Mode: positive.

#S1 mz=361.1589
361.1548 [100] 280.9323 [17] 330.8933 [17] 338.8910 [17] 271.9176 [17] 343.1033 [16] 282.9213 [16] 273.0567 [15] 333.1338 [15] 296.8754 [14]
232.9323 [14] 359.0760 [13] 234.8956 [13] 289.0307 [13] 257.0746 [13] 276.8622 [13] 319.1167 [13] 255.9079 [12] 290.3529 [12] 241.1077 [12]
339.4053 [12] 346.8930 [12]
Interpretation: Tentative composition C19H22FN2O4+. This scan alone may not settle the call. Much of the strong signal is not assigned to this ion. Elutes at 239 s.

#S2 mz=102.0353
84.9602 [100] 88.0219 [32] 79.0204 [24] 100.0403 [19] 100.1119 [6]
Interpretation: No confident match or formula. Elutes at 195 s.

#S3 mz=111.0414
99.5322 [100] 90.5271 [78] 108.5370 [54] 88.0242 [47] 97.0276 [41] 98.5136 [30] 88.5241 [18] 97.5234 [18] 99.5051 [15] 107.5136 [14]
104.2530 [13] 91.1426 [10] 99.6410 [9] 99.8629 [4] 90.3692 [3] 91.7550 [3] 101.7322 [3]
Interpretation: Tentative composition C4H8NaO2+. Much of the strong signal is not assigned to this ion. Elutes at 177 s.

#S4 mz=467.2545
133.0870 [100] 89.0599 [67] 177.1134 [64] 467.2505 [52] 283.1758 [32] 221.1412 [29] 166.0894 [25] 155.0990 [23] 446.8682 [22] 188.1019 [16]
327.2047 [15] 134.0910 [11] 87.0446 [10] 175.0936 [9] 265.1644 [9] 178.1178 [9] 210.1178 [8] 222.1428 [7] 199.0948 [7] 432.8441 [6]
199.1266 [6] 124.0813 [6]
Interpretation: Not annotated. Elutes at 223 s.

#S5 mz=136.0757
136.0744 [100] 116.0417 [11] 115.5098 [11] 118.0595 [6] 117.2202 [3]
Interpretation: Ion formula C8H10NO+; adduct and structure open. This scan alone may not settle the call. Elutes at 81 s.

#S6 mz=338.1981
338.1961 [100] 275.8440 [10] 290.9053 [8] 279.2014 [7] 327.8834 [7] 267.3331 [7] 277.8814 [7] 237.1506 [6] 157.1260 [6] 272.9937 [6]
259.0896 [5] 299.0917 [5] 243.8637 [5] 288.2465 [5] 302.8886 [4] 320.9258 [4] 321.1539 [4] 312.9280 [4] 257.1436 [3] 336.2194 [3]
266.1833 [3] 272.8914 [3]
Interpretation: Tentative composition C16H29NNaO5+. This ion alone may not settle the call. Elutes at 313 s.

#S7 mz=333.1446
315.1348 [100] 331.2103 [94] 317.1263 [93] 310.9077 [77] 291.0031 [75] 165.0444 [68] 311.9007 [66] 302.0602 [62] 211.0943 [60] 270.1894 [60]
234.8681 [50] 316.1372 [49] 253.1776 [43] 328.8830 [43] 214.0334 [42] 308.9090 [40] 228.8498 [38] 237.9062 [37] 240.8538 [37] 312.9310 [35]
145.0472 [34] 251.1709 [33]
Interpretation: Neutral losses: H2O to 315.1348, HPO3 to 253.1776. Elutes at 336 s.

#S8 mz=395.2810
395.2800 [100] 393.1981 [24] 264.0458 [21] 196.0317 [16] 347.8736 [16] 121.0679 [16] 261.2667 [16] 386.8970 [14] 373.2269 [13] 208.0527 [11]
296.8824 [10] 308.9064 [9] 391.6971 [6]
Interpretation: Ion formula C21H40NaO5+; adduct and structure open. This ion alone may not settle the call. Elutes at 454 s.

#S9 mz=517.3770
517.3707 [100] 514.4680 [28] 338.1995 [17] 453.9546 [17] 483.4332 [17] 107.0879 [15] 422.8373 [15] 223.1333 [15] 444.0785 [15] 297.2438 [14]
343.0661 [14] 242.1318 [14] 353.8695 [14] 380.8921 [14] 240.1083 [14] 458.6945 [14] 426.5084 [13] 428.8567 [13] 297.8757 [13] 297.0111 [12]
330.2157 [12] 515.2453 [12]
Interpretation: Tentative composition C26H54NaO8+. This ion alone may not settle the call. Much of the strong signal is not assigned to this ion. Elutes at 401 s.

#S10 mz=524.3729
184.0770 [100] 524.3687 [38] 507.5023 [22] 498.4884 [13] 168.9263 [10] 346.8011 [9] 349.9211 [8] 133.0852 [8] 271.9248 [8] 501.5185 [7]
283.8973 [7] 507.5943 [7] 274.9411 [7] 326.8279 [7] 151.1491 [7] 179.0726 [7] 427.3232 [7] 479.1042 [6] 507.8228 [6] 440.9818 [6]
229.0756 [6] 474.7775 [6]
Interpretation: Tentative composition C26H55NO7P+. (p = 0.86). Elutes at 384 s.
Peaks:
- 524.3687 = C26H55NO7P+ (precursor)
- 184.0770 = C12H10NO+
- 151.1491 = C11H19+

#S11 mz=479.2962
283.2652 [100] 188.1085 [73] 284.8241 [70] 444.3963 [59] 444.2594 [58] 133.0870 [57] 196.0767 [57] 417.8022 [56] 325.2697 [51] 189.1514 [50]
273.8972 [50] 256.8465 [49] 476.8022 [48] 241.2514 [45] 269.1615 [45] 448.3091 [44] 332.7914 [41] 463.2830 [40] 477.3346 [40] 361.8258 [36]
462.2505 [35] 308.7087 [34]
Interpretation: Neutral losses: H2O + NH3 to 444.2594. Elutes at 443 s.

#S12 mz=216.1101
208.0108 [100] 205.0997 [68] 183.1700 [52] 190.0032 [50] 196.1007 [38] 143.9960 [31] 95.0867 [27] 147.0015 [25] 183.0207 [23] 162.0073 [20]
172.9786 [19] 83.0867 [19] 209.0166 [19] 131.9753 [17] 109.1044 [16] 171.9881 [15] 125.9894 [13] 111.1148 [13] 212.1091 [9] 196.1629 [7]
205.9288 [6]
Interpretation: No annotation. Elutes at 312 s.

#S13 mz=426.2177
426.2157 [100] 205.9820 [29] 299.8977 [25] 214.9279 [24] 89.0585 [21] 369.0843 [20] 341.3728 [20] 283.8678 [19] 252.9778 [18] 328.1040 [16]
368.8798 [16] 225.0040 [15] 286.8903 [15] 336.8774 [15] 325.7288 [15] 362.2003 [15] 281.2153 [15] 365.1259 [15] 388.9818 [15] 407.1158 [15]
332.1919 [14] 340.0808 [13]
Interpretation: Neutral losses: CH2O2 + H2O to 362.2003. Elutes at 192 s.

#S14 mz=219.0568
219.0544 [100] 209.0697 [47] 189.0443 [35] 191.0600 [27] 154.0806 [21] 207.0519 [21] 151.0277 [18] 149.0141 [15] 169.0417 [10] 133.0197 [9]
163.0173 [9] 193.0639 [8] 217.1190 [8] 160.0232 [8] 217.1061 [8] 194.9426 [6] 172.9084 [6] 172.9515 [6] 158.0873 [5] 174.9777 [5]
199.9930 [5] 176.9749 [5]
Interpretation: Tentative composition C14H7N2O+. This ion alone may not settle the call. Elutes at 54 s.

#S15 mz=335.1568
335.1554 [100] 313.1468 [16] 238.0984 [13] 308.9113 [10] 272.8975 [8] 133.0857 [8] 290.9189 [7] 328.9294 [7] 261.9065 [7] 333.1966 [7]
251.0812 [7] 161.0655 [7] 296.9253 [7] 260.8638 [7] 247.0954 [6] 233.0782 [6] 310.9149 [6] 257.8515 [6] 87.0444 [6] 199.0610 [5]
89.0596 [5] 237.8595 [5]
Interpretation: No confident match or formula. Elutes at 175 s.

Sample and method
Organism or sample type: Homo sapiens
Instrument: maXis
Clinical group: healthy
Material: facial skin swab
Extract: ethanol-water 1:1
Method: C18 reverse phase, ESI positive, maXis
Study: Shiseido skin samples
MassIVE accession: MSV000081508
